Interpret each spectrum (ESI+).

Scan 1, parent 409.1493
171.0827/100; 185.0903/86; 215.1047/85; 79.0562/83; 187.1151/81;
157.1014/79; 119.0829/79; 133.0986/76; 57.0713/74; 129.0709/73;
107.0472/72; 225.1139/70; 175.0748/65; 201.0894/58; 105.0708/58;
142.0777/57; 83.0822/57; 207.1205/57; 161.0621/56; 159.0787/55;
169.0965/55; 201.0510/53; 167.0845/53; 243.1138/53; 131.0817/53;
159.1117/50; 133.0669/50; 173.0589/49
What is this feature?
Tentative composition C20H25O9+. A better scan would help confirm this. Much of the strong signal is not assigned to this ion.

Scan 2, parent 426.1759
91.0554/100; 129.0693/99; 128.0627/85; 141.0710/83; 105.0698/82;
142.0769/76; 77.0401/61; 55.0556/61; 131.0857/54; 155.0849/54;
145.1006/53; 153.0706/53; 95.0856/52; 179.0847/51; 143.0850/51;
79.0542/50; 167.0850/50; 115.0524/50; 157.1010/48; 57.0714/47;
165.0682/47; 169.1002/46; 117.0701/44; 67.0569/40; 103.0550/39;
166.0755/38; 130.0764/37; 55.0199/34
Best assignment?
Tentative composition C20H28NO9+. Confidence 0.63.
Peaks:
- 79.0542 C6H7+
- 95.0856 C7H11+
- 103.0550 C8H7+
- 105.0698 C8H9+
- 117.0701 C9H9+
- 128.0627 C10H8+•
- 129.0693 C10H9+
- 131.0857 C10H11+
- 142.0769 C11H10+•
- 143.0850 C11H11+
- 145.1006 C11H13+
- 153.0706 C12H9+
- 155.0849 C12H11+
- 157.1010 C12H13+
- 167.0850 C13H11+
- 179.0847 C14H11+

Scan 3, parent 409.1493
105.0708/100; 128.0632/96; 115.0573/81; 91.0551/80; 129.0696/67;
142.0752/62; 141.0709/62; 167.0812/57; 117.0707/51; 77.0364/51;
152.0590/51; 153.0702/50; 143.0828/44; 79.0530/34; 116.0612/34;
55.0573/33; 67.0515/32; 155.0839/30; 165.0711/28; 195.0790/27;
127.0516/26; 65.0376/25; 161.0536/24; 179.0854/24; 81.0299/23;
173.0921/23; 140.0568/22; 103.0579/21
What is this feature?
Tentative composition C20H25O9+. Much of the strong signal is not assigned to this ion.

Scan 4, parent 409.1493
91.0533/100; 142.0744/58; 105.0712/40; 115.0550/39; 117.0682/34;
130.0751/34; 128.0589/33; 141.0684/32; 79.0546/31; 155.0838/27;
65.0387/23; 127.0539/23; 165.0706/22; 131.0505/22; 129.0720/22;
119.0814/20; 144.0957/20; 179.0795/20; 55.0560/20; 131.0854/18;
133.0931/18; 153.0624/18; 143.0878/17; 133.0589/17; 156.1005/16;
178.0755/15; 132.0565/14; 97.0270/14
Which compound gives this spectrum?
Tentative composition C20H25O9+. Much of the strong signal is not assigned to this ion.

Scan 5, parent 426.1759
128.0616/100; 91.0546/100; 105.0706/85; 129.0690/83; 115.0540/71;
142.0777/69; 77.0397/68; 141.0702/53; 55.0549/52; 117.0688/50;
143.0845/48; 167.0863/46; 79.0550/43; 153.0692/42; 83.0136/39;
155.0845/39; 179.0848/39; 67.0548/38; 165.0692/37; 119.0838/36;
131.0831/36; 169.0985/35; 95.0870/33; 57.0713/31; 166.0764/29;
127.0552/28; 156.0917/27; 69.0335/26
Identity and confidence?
Tentative composition C20H28NO9+. Confidence 0.63.
Peaks:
- 55.0549 C4H7+
- 67.0548 C5H7+
- 69.0335 C4H5O+
- 79.0550 C6H7+
- 83.0136 C4H3O2+
- 91.0546 C7H7+
- 105.0706 C8H9+
- 115.0540 C9H7+
- 127.0552 C10H7+
- 128.0616 C10H8+•
- 129.0690 C10H9+
- 141.0702 C11H9+
- 142.0777 C11H10+•
- 153.0692 C12H9+
- 165.0692 C13H9+
- 167.0863 C13H11+
- 179.0848 C14H11+

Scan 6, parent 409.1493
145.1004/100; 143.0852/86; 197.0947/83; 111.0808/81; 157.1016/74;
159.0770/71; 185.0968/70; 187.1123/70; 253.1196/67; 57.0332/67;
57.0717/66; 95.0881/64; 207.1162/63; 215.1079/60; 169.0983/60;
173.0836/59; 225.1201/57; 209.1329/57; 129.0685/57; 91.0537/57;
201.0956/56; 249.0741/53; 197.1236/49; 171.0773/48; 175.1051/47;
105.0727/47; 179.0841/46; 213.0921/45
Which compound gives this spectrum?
Ion C20H25O9+, likely [M+H]+ of C20H24O9; structure open.

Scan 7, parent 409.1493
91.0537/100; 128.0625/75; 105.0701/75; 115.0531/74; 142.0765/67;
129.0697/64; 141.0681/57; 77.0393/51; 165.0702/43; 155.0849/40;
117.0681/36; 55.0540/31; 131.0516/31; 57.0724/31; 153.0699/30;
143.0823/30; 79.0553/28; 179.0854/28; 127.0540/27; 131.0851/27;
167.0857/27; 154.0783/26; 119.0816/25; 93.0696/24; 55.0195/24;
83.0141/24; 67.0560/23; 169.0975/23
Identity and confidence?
Ion C20H25O9+, likely [M+H]+ of C20H24O9; structure open. Confidence 0.71.
Peaks:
- 55.0540 C4H7+
- 77.0393 C6H5+
- 91.0537 C7H7+
- 93.0696 C7H9+
- 105.0701 C8H9+
- 127.0540 C10H7+
- 128.0625 C10H8+•
- 129.0697 C10H9+
- 131.0851 C10H11+
- 153.0699 C12H9+
- 154.0783 C12H10+•
- 155.0849 C12H11+
- 165.0702 C13H9+
- 167.0857 C13H11+
- 179.0854 C14H11+

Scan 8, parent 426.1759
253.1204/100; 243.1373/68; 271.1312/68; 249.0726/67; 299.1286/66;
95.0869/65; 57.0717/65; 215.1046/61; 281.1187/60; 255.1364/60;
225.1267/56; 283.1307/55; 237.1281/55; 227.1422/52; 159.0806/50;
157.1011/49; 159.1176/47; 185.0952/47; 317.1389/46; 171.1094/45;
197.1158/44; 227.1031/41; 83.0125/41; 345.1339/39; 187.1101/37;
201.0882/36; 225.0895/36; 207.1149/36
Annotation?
Tentative composition C20H28NO9+.

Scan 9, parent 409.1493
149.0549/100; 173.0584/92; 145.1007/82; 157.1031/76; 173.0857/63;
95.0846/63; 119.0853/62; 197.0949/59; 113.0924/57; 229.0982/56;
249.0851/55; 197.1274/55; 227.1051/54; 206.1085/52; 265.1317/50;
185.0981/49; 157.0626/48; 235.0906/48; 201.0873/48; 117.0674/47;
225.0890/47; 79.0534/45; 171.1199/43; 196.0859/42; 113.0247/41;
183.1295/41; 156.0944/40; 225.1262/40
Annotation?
Tentative composition C20H25O9+. A better scan would help confirm this. Much of the strong signal is not assigned to this ion.

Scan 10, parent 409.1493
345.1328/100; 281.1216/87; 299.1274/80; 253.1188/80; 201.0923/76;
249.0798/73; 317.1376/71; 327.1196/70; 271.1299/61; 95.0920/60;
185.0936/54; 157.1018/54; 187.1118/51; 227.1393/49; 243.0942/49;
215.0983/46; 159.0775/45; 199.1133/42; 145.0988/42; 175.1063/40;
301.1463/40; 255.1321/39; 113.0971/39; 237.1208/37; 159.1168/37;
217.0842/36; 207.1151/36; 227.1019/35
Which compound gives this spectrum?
Tentative composition C20H25O9+. A better scan would help confirm this. Much of the strong signal is not assigned to this ion.

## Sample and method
Sample origin: Ginkgo biloba
Mass spectrometer: 6520B Q-TOF LC/MS
Run type: standard
Study: MS/MS spectra of 48 purified compounds from Ginkgo Biloba
